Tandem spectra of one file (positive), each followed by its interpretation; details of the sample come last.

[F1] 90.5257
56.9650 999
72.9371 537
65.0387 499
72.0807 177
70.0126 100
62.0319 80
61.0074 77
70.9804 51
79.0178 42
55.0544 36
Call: No confident match or formula. Eluted at 217 s.

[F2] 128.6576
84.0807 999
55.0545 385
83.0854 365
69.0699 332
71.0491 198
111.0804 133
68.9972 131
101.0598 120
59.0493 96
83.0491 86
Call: No annotation. Eluted at 217 s.

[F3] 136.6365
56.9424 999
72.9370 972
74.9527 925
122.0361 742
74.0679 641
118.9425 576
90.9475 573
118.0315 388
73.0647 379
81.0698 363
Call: No annotation. Eluted at 218 s.

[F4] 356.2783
161.0959 999 C11H13O+ loss of C9H25NO3
249.1844 873
177.0909 400 C11H13O2+ loss of C9H25NO2
176.1195 343 C12H16O+•
118.0774 172 C9H10+•
160.0761 125 C10H10NO+ loss of C10H28O3
73.0465 76
160.1241 42
294.1118 41
133.1011 40
Call: [M+NH4]+ of C20H34O4; best candidate, uncertain: 1,4-bis(2-tert-butylperoxypropan-2-yl)benzene, CC(C)(C)OOC(C)(C)c1ccc(C(C)(C)OOC(C)(C)C)cc1. Eluted at 218 s.
Candidates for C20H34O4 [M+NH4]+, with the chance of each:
  0.56 1,4-bis(2-tert-butylperoxypropan-2-yl)benzene, CC(C)(C)OOC(C)(C)c1ccc(C(C)(C)OOC(C)(C)C)cc1
  0.44 other

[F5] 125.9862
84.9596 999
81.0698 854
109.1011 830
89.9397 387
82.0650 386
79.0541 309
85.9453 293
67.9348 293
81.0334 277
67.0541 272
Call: No confident match or formula. Eluted at 218 s.

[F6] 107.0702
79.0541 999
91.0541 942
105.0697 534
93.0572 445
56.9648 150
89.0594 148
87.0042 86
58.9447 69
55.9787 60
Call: Ion formula C4H11O3+; adduct and structure open. Much of the strong signal is not assigned to this ion. Eluted at 218 s.

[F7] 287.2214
69.0699 999 C5H9+
111.1166 841 C8H15+ loss of C8H16O4
269.0918 800
119.0852 425 C9H11+ loss of C7H20O4
251.0816 373
269.1263 219
160.0751 150
98.9840 146
135.0806 130 C9H11O+ loss of C7H20O3
62.9996 114
Call: Likely 2,2,4-Trimethyl-1,3-pentadienol diisobutyrate, CC(C)C(=O)OCC(C)(C)C(OC(=O)C(C)C)C(C)C (C16H30O4, [M+H]+). A better scan would help confirm this. Eluted at 220 s.
Candidates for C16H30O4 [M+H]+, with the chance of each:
  0.75 2,2,4-Trimethyl-1,3-pentadienol diisobutyrate, CC(C)C(=O)OCC(C)(C)C(OC(=O)C(C)C)C(C)C
  0.25 other

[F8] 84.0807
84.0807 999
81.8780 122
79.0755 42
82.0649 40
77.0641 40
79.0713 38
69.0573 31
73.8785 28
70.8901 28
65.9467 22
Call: Tentative composition C5H10N+. Eluted at 221 s.

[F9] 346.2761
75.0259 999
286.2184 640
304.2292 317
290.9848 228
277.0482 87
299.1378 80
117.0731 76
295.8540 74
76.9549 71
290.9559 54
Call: Ranked ion formulas (unconfirmed): C19H40NO2S+ (47% of fragment height). Losses from the precursor: C3H6 to 304.2292. Eluted at 222 s.

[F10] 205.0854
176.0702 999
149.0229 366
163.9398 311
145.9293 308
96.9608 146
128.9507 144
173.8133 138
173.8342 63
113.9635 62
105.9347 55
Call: Ion formula C12H13O3+; adduct and structure open. A better scan would help confirm this. Much of the strong signal is not assigned to this ion. Eluted at 222 s.

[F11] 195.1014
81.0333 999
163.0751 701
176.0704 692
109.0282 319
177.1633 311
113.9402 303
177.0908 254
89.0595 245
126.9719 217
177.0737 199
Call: Likely formula C11H14O3 ([M+H]+, ion C11H15O3+). Much of the strong signal is not assigned to this ion. Eluted at 222 s.

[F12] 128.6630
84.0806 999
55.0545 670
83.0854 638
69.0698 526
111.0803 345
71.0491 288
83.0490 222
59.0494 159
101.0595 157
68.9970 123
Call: Unknown. Eluted at 223 s.

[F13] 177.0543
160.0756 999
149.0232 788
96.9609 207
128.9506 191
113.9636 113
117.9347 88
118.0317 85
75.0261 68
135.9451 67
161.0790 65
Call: Tentative composition C10H9O3+. Much of the strong signal is not assigned to this ion. Eluted at 223 s.

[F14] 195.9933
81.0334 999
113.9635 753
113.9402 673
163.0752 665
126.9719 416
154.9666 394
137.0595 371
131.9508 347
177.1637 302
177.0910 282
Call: No annotation. Eluted at 223 s.

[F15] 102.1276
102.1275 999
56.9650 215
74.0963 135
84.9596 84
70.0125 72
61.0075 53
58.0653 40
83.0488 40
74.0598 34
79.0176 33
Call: Ion formula C6H16N+; adduct and structure open. Eluted at 224 s.

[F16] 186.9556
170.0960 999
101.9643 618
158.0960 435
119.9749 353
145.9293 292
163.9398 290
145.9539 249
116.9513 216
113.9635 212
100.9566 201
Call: Reads as inorganic or metal-containing ion. Eluted at 227 s.

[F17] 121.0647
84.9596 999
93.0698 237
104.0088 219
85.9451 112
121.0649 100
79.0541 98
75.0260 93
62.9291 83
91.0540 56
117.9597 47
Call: Ion formula C8H9O+; adduct and structure open. Possibly formed in the source. Much of the strong signal is not assigned to this ion. Eluted at 227 s.

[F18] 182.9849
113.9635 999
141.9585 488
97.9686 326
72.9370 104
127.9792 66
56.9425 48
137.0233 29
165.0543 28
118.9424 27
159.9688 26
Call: Reads as inorganic or metal-containing ion. Eluted at 228 s.

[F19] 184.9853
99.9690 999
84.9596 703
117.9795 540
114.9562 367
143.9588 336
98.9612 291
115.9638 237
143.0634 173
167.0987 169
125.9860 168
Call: Reads as inorganic or metal-containing ion. Eluted at 228 s.

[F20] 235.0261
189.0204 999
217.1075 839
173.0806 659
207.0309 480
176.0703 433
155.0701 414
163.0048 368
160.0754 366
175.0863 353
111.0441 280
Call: Losses from the precursor: CO to 207.0309, CH2O2 to 189.0204, SO3 to 155.0701. By mass alone: 155.0701 C8H11O3+, 111.0441 C6H7O2+. Eluted at 229 s.

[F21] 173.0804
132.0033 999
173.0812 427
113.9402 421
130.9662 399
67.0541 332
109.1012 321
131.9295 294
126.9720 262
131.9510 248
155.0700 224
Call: Tentative composition C8H13O4+. This ion alone may not settle the call. Much of the strong signal is not assigned to this ion. Eluted at 229 s.

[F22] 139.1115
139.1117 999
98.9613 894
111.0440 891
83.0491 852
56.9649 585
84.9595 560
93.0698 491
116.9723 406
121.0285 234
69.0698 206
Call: Ion formula C9H15O+; adduct and structure open. Eluted at 232 s.

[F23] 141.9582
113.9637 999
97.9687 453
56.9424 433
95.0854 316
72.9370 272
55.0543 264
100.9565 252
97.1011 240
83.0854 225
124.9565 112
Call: Reads as iron adduct ion (FeC3H4NO2+). Eluted at 233 s.

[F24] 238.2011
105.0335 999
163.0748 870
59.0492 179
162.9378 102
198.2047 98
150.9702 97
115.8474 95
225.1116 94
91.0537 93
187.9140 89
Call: Unknown. Eluted at 233 s.

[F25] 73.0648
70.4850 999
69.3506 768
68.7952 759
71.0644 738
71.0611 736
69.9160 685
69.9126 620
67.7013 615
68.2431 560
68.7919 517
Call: Tentative composition C4H9O+. Eluted at 234 s.

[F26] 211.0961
167.0700 999 C9H11O3+ loss of C2H4O
59.0493 876 C3H7O+ loss of C8H8O3
149.0596 495 C9H9O2+ loss of C2H6O2
105.0334 220 C7H5O+ loss of C4H10O3
113.9637 96
129.0180 78 C5H5O4+ loss of C6H10
117.0910 71
130.9663 67
81.0334 63 C5H5O+ loss of C6H10O3
139.0025 60
Call: Likely formula C11H14O4 ([M+H]+, ion C11H15O4+). Eluted at 235 s.

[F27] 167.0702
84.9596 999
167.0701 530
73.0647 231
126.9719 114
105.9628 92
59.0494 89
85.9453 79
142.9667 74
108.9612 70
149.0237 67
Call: Likely formula C9H10O3 ([M+H]+, ion C9H11O3+). Much of the strong signal is not assigned to this ion. Eluted at 236 s.

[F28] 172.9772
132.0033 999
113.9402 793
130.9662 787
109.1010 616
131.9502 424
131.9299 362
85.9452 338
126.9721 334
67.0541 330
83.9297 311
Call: Reads as iron adduct ion (FeC4H7NO3+). Eluted at 237 s.

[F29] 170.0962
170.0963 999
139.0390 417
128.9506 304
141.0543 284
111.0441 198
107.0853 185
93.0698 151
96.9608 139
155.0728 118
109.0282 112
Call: Tentative composition C12H12N+. Eluted at 238 s.

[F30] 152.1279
73.0647 999 C4H9O+ loss of C2H9NO2
89.0595 599 C4H9O2+ loss of C2H9NO
135.1013 386 C6H15O3+ loss of NH3
117.0908 193 C6H13O2+ loss of H2O + NH3
59.0493 57 C3H7O+ loss of C3H11NO2
125.0598 45
93.0698 45
107.0856 44
74.0680 40
111.9683 34
Call: [M+NH4]+ of C6H14O3; best candidate, uncertain: 2-(2-Ethoxyethoxy)ethanol, CCOCCOCCO. Likely class: Organooxygen compounds. Eluted at 239 s.
Candidates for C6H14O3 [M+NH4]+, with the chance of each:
  0.54 2-(2-Ethoxyethoxy)ethanol, CCOCCOCCO
  0.46 other

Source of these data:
Listed for the study as a whole: Aspergillaceae sp., Meruliaceae sp.
Instrument: Q Exactive Plus
Extract: 50/50 methanol/water
Material: unwetted wood shavings
Project: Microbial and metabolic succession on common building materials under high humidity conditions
